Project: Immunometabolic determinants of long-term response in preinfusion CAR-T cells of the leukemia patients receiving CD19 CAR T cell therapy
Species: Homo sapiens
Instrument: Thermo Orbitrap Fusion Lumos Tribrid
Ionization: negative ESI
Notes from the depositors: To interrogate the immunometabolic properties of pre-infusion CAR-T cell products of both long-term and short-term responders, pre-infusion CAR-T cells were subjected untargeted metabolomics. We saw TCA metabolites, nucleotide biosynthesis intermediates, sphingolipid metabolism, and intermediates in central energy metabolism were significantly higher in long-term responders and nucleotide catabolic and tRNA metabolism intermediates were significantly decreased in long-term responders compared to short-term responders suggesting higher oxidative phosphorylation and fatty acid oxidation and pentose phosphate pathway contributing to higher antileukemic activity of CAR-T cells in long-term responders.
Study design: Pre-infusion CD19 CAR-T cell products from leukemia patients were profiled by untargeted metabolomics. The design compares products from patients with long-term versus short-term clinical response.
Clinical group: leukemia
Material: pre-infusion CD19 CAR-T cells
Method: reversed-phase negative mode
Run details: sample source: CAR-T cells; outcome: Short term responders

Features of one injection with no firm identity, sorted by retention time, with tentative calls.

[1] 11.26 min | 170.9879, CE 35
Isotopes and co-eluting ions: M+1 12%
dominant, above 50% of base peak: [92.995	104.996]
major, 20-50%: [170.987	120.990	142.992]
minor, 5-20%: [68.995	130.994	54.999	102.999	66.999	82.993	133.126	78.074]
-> Precursor loses CO to 142.992. Assigned ions: 120.990 C4F3O-, 104.996 C4F3-, 92.995 C3F3-. Ion formula probably C5F5O-. (p = 0.68)

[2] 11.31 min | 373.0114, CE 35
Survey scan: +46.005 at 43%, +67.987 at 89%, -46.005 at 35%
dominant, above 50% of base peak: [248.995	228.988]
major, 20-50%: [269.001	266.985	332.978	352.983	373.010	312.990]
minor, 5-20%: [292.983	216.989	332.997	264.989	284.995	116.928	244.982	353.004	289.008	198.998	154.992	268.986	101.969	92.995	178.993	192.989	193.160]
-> Precursor loses HF to 353.004, C2H4O2 to 312.990.

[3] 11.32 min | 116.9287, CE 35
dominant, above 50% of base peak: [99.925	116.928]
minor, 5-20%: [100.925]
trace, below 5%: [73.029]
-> Reads as inorganic or metal-containing ion. This scan alone may not settle the call. (p = 0.78)

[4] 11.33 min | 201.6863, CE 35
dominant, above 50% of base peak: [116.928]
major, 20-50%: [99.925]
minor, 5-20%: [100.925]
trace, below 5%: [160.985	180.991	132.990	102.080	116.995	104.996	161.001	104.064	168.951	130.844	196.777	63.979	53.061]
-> Reads as inorganic or metal-containing ion. (p = 0.80) The spectrum may be mixed.

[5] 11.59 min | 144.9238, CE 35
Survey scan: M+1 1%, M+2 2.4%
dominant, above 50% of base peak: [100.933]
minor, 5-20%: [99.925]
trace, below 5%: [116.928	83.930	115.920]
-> Reads as inorganic or metal-containing ion. (p = 0.80)

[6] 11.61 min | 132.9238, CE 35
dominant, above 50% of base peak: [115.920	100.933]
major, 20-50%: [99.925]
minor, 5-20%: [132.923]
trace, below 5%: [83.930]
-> Reads as inorganic or metal-containing ion. (p = 0.80)

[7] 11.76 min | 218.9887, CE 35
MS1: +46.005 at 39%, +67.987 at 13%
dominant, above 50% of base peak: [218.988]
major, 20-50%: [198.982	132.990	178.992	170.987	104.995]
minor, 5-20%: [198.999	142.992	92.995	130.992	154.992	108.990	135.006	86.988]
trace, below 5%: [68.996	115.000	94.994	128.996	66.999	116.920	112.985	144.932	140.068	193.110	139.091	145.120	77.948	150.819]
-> Precursor loses HF to 198.982. Fragment formulas: 198.982 C6F5O2-, 170.987 C5F5O-, 132.990 C5F3O-, 104.995 C4F3-. Ion formula probably C6HF6O2-. (p = 0.66).
Chance of each structure for C6H2F6O2 [M-H]-: 4,4,5,5,6,6-hexafluorocyclohexane-1,3-dione, O=C1CC(=O)C(F)(F)C(F)(F)C1(F)F 0.08; OC1=C(F)C(F)(F)C(F)(F)C(O)=C1F (in silico) 0.04; something else 0.88

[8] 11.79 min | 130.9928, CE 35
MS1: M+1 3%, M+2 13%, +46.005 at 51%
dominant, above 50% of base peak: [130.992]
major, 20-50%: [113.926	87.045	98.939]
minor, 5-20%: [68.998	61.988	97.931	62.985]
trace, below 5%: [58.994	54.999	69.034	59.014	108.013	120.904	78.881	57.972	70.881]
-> Not annotated.

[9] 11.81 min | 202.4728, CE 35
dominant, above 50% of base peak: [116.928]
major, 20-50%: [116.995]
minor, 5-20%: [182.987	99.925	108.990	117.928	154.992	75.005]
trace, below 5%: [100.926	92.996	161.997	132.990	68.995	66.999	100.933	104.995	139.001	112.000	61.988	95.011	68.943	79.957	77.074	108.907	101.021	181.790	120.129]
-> Reads as multiply charged ion. Another ion of the same compound would help confirm this. (p = 0.90) The spectrum may be mixed.

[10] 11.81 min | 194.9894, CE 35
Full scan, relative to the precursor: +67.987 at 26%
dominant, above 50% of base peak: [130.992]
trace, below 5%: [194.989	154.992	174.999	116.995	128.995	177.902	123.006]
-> Ion formula probably C4HF6O2-. (p = 0.64).
Chance of each structure for C4H2F6O2 [M-H]-: 3,3,3-trifluoro-2-(trifluoromethyl)propanoic acid, O=C(O)C(C(F)(F)F)C(F)(F)F 0.28; something else 0.72

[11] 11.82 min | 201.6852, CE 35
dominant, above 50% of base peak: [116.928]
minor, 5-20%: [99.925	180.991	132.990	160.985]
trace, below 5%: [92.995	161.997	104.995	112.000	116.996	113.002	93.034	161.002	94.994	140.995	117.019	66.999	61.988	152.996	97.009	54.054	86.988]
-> Reads as inorganic or metal-containing ion. (p = 0.80) The spectrum may be mixed.

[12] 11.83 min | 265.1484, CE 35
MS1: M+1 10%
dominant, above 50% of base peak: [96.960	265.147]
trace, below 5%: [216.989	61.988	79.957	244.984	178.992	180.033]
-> [M-H]- of C12H26O4S; probably Dodecyl sulfate, CCCCCCCCCCCCOS(=O)(=O)O or a near isomer. Class: Organic sulfuric acids and derivatives. (p = 0.72).
Chance of each structure for C12H26O4S [M-H]-: Dodecyl sulfate, CCCCCCCCCCCCOS(=O)(=O)O 0.72; something else 0.28

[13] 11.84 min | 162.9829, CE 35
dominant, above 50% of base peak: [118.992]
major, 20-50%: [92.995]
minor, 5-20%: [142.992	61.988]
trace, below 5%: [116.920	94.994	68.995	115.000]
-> Precursor loses CO2 to 118.992. Fragments: 118.992 C2F5-, 92.995 C3F3-. [M-H]- of C3HF5O2, probably PFPrA, O=C(O)C(F)(F)C(F)(F)F. Class: Alkyl halides. (p = 0.79).
Chance of each structure for C3HF5O2 [M-H]-: PFPrA, O=C(O)C(F)(F)C(F)(F)F 0.79; something else 0.21

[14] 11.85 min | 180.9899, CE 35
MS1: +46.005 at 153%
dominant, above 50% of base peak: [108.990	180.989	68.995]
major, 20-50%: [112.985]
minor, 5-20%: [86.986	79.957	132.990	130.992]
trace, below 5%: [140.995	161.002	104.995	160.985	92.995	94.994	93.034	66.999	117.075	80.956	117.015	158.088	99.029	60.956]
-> The ion is C4F7-. Another ion of the same compound would help confirm this.

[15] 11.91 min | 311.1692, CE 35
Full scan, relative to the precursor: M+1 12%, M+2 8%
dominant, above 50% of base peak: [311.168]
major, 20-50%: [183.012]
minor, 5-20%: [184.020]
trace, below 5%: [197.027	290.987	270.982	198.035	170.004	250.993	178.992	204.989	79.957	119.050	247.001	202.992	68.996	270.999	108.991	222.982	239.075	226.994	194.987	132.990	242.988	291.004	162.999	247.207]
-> Main product ions: 197.027 C9H9O3S-, 183.012 C8H7O3S-. Likely formula C17H28O3S ([M-H]-, ion C17H27O3S-). Class: Benzene and substituted derivatives. (p = 0.96).
Chance of each structure for C17H28O3S [M-H]-: 4-undecan-2-ylbenzenesulfonic acid, CCCCCCCCCC(C)c1ccc(S(=O)(=O)O)cc1 0.19; something else 0.81

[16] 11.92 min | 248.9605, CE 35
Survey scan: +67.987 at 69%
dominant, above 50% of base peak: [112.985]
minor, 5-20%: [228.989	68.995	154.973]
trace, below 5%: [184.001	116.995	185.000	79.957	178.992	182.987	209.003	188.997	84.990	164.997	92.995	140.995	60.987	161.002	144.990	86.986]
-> Probably not a sample metabolite as such: salt cluster ion, C4O4F6Na-. (p = 0.97)
